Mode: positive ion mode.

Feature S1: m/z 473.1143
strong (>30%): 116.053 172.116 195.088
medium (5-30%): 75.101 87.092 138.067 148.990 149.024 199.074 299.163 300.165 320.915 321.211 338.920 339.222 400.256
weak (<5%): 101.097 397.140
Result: Small ions: 138.067 C6H8N3O+, 87.092 C4H11N2+. It comes off at 333 s.

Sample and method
MS platform: Q-Exactive
Run type: pooled QC
Dataset: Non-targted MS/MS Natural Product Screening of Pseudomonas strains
